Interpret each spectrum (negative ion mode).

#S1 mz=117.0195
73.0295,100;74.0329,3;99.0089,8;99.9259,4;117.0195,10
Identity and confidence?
Likely Succinic acid, O=C(O)CCC(=O)O (C4H6O4, [M-H]-). Energy setting: 27.5.
Peak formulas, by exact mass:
m/z 73.0295 C3H5O2-
m/z 99.0089 C4H3O3-
m/z 117.0195 C4H5O4- precursor
Possible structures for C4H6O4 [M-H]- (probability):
Succinic acid, O=C(O)CCC(=O)O: 73%
other: 27%

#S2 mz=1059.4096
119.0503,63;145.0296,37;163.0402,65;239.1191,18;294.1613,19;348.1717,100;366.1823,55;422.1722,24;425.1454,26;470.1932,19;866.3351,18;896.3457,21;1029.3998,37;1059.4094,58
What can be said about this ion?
Mass differences fit CH2O to 1029.3998. Energy setting: 27.5.

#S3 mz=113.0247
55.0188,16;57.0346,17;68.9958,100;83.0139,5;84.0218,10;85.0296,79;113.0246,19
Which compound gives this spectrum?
C5H5O3-; most likely C5H6O3 as [M-H]-. No structure assigned. Energy setting: 27.5.
Peak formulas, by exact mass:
m/z 55.0188 C3H3O-
m/z 57.0346 C3H5O-
m/z 83.0139 C4H3O2-
m/z 85.0296 C4H5O2-
m/z 113.0246 C5H5O3- precursor
Possible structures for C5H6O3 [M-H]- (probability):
CC1=C(O)C(=O)CO1: 34%
2-oxopent-4-enoate, C=CCC(=O)C(=O)O: 5%
3-hydroxy-4-methyl-2H-furan-5-one, CC1=C(O)COC1=O: 4%
5-hydroxy-2-oxopent-3-enal, O=CC(=O)C=CCO: 4%
1,5-dihydroxypenta-1,4-dien-3-one, O=C(C=CO)C=CO: 4%
other: 49%

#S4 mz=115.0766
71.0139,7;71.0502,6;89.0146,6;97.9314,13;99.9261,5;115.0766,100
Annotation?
C6H11O2-; most likely C6H12O2 as [M-H]-. No structure assigned. Energy setting: 27.5.

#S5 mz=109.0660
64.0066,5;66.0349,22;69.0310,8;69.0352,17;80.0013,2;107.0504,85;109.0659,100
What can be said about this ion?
C7H9O-; most likely C7H10O as [M-H]-. No structure assigned. Energy setting: 27.5.

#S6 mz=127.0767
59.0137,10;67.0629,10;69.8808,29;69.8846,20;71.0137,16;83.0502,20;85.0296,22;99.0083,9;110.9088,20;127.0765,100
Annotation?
Tentative composition C7H11O2-. Energy setting: 27.5.

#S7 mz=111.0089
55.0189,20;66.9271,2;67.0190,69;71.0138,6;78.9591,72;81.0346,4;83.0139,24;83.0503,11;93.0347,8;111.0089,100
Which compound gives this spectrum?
C5H3O3-; most likely C5H4O3 as [M-H]-. No structure assigned. Energy setting: 27.5.
Peak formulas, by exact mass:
m/z 55.0189 C3H3O-
m/z 67.0190 C4H3O-
m/z 83.0139 C4H3O2-
m/z 111.0089 C5H3O3- precursor
Possible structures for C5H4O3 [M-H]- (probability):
3-hydroxy-2H-pyran-2-one, O=c1occcc1O: 30%
5-hydroxyfuran-2-carbaldehyde, O=Cc1ccc(O)o1: 11%
3-hydroxyfuran-2-carbaldehyde, O=Cc1occc1O: 6%
5-hydroxypyran-2-one, O=c1ccc(O)co1: 5%
5-hydroxycyclopent-3-ene-1,2-dione, O=C1C=CC(O)C1=O (in silico): 3%
other: 45%

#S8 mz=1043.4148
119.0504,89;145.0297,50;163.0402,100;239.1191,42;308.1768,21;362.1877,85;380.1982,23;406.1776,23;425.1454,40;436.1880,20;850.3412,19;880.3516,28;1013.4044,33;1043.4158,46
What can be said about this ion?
Mass differences fit CH2O to 1013.4044. Energy setting: 27.5.

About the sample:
Source given for the study: Lygodium japonicum
Acquired on: Q Exactive
Data set: Reference metabolome of Lygodium japonicum, several tissues, redundant spectra removed
